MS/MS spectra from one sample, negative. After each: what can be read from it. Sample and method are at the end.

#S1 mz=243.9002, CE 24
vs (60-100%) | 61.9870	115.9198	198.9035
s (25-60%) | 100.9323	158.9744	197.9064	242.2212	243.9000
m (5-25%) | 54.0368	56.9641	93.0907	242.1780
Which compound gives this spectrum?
Reads as inorganic or metal-containing ion. Confidence 0.80. The spectrum may be mixed. Retention 521 s.

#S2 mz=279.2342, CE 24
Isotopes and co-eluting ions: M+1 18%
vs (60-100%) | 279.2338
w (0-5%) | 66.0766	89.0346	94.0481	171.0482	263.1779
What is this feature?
Tentative composition C18H31O2-. Retention 522 s.

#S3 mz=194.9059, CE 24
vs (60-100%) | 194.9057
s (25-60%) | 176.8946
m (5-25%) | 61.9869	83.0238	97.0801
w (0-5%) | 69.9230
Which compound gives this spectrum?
Reads as inorganic or metal-containing ion. Confidence 0.65. Retention 522 s.

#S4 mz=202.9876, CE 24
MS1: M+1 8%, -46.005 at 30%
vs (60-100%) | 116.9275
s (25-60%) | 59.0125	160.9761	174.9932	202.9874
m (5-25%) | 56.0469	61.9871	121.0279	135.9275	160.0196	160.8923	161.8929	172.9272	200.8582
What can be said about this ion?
Precursor loses CO to 174.9932, C2H2O to 160.9761. No confident formula. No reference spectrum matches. Retention 522 s.

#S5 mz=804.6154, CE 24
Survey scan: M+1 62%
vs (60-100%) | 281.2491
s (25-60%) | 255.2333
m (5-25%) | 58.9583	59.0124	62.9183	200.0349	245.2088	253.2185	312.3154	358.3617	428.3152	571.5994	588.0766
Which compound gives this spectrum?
Likely the lipid PC O-35:1 (C43H86NO7P, [M+HCOO]-). Confidence 0.74. Retention 523 s.
Assigned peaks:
  428.3152 C20H47NO6P-
  281.2491 C18H33O2-
  255.2333 C16H31O2-
  253.2185 C16H29O2-
  200.0349 C11H6NO3-

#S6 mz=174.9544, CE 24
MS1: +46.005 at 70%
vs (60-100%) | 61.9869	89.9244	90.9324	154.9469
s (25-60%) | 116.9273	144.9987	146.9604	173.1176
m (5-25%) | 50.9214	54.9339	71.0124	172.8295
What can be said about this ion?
Reads as inorganic or metal-containing ion. Confidence 0.80. Retention 523 s.

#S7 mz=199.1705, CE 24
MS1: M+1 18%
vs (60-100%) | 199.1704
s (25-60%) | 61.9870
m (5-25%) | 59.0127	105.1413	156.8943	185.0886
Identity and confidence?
The ion is C12H23O2-. This scan alone may not settle the call. Retention 526 s.

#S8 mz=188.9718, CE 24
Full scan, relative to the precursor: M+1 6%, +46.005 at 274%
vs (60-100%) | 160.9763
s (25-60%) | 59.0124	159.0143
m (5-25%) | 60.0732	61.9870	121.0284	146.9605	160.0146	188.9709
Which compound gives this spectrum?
Reads as inorganic or metal-containing ion. This scan alone may not settle the call. Confidence 0.78. Retention 526 s.

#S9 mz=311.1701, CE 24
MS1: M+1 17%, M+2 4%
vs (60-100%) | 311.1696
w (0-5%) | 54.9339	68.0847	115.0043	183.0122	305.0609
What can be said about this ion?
Tentatively C11-LAS, CCCCCCC(CCCC)c1ccc(S(=O)(=O)O)cc1 or a related isomer (C17H28O3S, [M-H]-). Retention 526 s.

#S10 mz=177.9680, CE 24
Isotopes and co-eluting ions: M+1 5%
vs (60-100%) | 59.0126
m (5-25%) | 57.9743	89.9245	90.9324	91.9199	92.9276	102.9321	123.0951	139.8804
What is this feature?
Reads as inorganic or metal-containing ion. Confidence 0.80. Retention 527 s.

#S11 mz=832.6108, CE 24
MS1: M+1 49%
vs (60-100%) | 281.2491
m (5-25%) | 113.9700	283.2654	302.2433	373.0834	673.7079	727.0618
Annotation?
Likely formula C44H86NO8P ([M+HCOO]-, ion C45H87NO10P-). Likely class: Glycerophospholipids. Confidence 0.80. Retention 528 s.
Assigned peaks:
  283.2654 C18H35O2-
  281.2491 C18H33O2-

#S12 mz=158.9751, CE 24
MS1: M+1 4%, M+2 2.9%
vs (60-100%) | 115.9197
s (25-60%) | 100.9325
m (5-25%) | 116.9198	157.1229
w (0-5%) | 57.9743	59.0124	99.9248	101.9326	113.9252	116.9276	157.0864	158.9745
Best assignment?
Reads as inorganic or metal-containing ion. Confidence 0.80. Retention 529 s.

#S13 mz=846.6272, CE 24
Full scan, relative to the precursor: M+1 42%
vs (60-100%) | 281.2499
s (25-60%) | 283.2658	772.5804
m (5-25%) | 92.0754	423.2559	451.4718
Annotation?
Likely formula C44H86NO8P ([M+CH3COO]-, ion C46H89NO10P-). Likely class: Glycerophospholipids. Confidence 0.84. Retention 529 s.
Assigned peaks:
  423.2559 C27H35O4-
  283.2658 C18H35O2-
  281.2499 C18H33O2-

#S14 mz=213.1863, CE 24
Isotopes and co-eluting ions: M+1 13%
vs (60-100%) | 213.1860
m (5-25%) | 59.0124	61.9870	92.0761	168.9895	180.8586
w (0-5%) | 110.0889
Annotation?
Tentative composition C13H25O2-. This scan alone may not settle the call. Retention 530 s.

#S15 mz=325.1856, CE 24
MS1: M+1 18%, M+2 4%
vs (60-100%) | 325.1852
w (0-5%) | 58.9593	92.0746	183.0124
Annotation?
Tentative composition C18H29O3S-. This scan alone may not settle the call. Retention 530 s.

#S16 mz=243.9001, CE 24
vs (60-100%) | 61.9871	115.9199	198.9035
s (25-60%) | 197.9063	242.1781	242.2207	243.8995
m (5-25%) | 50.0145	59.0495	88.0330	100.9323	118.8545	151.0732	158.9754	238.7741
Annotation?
Reads as inorganic or metal-containing ion. Confidence 0.80. Retention 533 s.

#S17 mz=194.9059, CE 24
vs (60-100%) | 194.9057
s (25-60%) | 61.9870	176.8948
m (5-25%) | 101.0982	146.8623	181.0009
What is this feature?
Reads as inorganic or metal-containing ion. Confidence 0.65. Retention 533 s.

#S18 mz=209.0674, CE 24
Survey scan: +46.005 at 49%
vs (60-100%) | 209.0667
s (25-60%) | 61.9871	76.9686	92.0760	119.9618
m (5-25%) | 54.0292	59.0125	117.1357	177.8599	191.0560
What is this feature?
Reads as inorganic or metal-containing ion. This scan alone may not settle the call. Confidence 0.78. Retention 534 s.

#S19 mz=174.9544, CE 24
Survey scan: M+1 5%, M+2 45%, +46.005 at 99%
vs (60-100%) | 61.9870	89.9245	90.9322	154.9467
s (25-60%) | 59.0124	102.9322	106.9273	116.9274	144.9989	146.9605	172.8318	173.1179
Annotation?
Reads as inorganic or metal-containing ion. Confidence 0.80. Retention 536 s.

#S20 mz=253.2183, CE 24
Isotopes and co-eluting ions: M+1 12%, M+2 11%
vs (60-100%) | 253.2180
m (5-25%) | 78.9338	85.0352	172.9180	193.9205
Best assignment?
Tentative composition C16H29O2-. Retention 536 s.

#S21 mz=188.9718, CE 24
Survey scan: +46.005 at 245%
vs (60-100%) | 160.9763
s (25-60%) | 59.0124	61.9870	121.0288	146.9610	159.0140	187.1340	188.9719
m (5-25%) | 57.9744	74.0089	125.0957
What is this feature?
Reads as inorganic or metal-containing ion. This scan alone may not settle the call. Confidence 0.78. Retention 537 s.

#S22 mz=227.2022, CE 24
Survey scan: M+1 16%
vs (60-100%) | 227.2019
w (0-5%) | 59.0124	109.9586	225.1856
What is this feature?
Tentative composition C14H27O2-. Retention 537 s.

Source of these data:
Species: Homo sapiens
Acquired on: Thermo Q Exactive Orbitrap
Preparation in this study: Cells extracted with cold methanol (2e6 cells/mL), 30 min at -20C, clarified by centrifugation. Reversed-phase UPLC HSS T3, Q Exactive Orbitrap, top10 DDA, positive and negative modes; LipidSearch.
Study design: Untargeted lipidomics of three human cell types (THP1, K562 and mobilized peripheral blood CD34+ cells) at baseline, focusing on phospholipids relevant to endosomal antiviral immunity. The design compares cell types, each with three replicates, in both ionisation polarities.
Genotype: IFITM3 overexpression
Strain: THP1
Material: cultured cells
Run details: group: THP1 Oe-IFITM3
Title: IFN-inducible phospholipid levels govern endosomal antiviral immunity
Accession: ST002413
